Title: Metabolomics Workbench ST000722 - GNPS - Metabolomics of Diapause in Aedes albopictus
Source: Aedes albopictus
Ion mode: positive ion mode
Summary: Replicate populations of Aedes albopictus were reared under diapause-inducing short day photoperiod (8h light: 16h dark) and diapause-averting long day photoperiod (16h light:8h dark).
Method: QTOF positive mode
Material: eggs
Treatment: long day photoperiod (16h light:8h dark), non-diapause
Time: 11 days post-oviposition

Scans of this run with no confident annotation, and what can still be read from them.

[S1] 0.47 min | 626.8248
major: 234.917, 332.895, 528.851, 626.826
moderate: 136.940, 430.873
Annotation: Reads as inorganic or metal-containing ion. Confidence 0.80.

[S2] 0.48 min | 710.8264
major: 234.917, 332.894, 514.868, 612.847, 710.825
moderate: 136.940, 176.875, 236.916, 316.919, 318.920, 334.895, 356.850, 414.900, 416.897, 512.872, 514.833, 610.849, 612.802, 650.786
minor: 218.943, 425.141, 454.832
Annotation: Probably not a sample metabolite as such: salt cluster ion, C9H13O20PNa7K2+. Confidence 0.53.

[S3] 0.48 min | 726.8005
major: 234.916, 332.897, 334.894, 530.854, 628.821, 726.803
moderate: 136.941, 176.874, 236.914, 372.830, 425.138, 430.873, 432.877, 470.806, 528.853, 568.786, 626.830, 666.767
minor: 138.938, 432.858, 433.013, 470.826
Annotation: Probably not a sample metabolite as such: salt cluster ion, C7H13O22P2Na6K2+. Confidence 0.54.

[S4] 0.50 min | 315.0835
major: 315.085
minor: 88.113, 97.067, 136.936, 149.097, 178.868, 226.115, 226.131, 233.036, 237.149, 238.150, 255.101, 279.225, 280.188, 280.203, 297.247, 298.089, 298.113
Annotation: By mass alone: 149.097 C10H13O+, 88.113 C5H14N+.

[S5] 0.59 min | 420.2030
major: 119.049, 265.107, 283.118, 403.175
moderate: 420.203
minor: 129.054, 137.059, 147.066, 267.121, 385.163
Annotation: Precursor loses NH3 to 403.175. Candidate ion formulas, none certain: C22H30NO7+ (87% of fragment height). Top candidate: [M+NH4]+ of C22H26O7. Assuming C22H30NO7+: fragment formulas: 403.175 C22H27O7+, 385.163 C22H25O6+, 283.118 C14H19O6+, 265.107 C14H17O5+, 147.066 C6H11O4+, 137.059 C8H9O2+, 129.054 C6H9O3+, 119.049 C8H7O+.

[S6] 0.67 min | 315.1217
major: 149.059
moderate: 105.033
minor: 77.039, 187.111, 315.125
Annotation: Likely Diethylene glycol dibenzoate, O=C(OCCOCCOC(=O)c1ccccc1)c1ccccc1 (C18H18O5, [M+H]+). Likely class: Benzene and substituted derivatives. Confidence 0.89.
Assigned peaks: 105.033: C7H5O+ benzoyl; 149.059: C9H9O2+ (*CCOC(=O)c1ccccc1); 187.111: C13H15O+ (loss of C5H4O4); 315.125: precursor
Candidates for C18H18O5 [M+H]+, with the chance of each: Diethylene glycol dibenzoate, O=C(OCCOCCOC(=O)c1ccccc1)c1ccccc1 (0.89); other (0.11)

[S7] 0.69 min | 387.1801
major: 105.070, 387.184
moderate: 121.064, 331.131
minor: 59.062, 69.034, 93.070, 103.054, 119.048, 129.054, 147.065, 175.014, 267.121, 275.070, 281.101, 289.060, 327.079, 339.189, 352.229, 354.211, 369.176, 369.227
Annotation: Candidate ion formulas, none certain: C22H27O6+ (65% of fragment height). Assuming C22H27O6+: fragment formulas: 267.121 C14H19O5+, 121.064 C8H9O+, 119.048 C8H7O+, 105.070 C8H9+.

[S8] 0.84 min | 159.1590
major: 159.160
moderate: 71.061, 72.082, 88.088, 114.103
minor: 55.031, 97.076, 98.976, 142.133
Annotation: C7H19N4+; most likely C7H18N4 as [M+H]+. No structure assigned. Confidence 0.98.
Assigned peaks: 71.061: C3H7N2+ (loss of C4H12N2); 88.088: C3H10N3+ (loss of C4H9N); 114.103: C5H12N3+ (loss of C2H7N); 142.133: C7H16N3+ (loss of NH3); 159.160: precursor
Candidates for C7H18N4 [M+H]+, with the chance of each: CN(C)C(=N)NCCCCN (in silico) (0.20); CCNC(=N)NCCCCN (0.07); other (0.73)

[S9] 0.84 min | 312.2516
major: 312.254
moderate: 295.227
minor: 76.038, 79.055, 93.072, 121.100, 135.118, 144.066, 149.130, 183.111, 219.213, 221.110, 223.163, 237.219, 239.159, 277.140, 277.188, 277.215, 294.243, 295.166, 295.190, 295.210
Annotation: Best ion formula, uncertain: C18H34NO3+. The call may need more than this one scan.

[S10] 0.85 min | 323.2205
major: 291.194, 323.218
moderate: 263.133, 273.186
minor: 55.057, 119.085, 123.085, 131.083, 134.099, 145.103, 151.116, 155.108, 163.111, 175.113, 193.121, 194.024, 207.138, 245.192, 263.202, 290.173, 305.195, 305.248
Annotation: Precursor loses CH4O to 291.194.

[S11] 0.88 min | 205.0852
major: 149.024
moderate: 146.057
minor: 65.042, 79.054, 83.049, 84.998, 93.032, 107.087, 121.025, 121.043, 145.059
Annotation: Composition C12H13O3+; not identified further. This scan alone may not settle the call.

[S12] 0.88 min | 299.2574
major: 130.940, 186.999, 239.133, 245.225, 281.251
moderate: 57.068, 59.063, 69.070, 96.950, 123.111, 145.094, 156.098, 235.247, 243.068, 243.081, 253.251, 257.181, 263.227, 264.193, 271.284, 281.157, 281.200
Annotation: Best ion formula, uncertain: C18H35O3+.

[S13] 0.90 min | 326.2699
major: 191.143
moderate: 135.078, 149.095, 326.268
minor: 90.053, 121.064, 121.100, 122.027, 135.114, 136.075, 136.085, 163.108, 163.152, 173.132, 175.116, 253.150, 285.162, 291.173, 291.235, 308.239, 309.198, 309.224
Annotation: Best ion formula, uncertain: C19H36NO3+. Some main peaks are unassigned, so the spectrum may be mixed.

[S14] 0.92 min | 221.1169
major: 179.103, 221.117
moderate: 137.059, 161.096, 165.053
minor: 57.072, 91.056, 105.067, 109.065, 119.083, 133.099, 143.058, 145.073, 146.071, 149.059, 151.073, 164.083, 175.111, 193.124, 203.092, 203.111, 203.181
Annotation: Composition C13H17O3+; not identified further. This scan alone may not settle the call.

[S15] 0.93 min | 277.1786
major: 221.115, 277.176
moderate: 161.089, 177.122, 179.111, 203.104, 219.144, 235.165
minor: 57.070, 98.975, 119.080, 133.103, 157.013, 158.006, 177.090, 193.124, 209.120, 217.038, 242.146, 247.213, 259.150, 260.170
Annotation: Precursor loses C4H8 to 221.115. By mass alone: 57.070 C4H9+.

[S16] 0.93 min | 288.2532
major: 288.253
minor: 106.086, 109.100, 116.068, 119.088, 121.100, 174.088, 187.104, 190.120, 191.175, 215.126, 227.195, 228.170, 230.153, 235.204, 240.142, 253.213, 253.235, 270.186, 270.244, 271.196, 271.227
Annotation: Composition C16H34NO3+; not identified further.

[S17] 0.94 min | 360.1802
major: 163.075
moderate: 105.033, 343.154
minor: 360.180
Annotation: [M+NH4]+ of C20H22O5; a weak lead is Di(propylene glycol) dibenzoate, CC(COCC(C)OC(=O)c1ccccc1)OC(=O)c1ccccc1 or something close to it. Confidence 0.58.
Assigned peaks: 105.033: C7H5O+; 163.075: C10H11O2+ (loss of C10H15NO3); 343.154: C20H23O5+ (loss of NH3); 360.180: precursor
Candidates for C20H22O5 [M+NH4]+, with the chance of each: Di(propylene glycol) dibenzoate, CC(COCC(C)OC(=O)c1ccccc1)OC(=O)c1ccccc1 (0.40); 3-(3-benzoyloxypropoxy)propyl benzoate, O=C(OCCCOCCCOC(=O)c1ccccc1)c1ccccc1 (0.08); 2-(2-benzoyloxypropoxy)propyl benzoate, CC(COC(=O)c1ccccc1)OCC(C)OC(=O)c1ccccc1 (0.04); 2-(1-benzoyloxypropan-2-yloxy)propyl benzoate, CC(COC(=O)c1ccccc1)OC(C)COC(=O)c1ccccc1 (0.03); other (0.45)

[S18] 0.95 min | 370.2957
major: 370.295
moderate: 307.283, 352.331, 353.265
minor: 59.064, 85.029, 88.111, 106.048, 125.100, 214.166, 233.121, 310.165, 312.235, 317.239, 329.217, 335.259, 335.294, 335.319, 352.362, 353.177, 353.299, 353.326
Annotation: Best ion formula, uncertain: C21H40NO4+.

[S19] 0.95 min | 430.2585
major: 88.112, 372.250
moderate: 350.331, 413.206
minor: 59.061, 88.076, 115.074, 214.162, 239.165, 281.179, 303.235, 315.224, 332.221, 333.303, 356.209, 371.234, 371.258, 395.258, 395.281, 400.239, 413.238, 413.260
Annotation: By mass alone: 88.112 C5H14N+, 88.076 C4H10NO+.

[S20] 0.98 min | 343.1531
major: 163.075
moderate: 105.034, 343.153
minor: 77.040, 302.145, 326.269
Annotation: Tentatively Di(propylene glycol) dibenzoate, CC(COCC(C)OC(=O)c1ccccc1)OC(=O)c1ccccc1 (C20H22O5, [M+H]+). Likely class: Benzene and substituted derivatives. Confidence 0.69.
Assigned peaks: 105.034: C7H5O+; 163.075: C10H11O2+ (loss of C10H12O3); 343.153: precursor
Candidates for C20H22O5 [M+H]+, with the chance of each: Di(propylene glycol) dibenzoate, CC(COCC(C)OC(=O)c1ccccc1)OC(=O)c1ccccc1 (0.69); 2-(2-benzoyloxypropoxy)propyl benzoate, CC(COC(=O)c1ccccc1)OCC(C)OC(=O)c1ccccc1 (0.09); 3-(3-benzoyloxypropoxy)propyl benzoate, O=C(OCCCOCCCOC(=O)c1ccccc1)c1ccccc1 (0.08); 2-(1-benzoyloxypropan-2-yloxy)propyl benzoate, CC(COC(=O)c1ccccc1)OC(C)COC(=O)c1ccccc1 (0.08); other (0.06)

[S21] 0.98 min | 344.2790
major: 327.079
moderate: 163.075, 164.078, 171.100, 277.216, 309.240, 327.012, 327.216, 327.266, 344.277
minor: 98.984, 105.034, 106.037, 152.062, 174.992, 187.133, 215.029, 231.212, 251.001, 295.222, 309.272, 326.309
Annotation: Best ion formula, uncertain: C19H38NO4+. Some main peaks are unassigned, so the spectrum may be mixed.

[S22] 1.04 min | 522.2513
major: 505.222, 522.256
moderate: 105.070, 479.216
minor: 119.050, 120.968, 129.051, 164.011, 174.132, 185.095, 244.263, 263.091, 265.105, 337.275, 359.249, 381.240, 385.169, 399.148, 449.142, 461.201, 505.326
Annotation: Precursor loses NH3 to 505.222. By mass alone: 105.070 C8H9+.
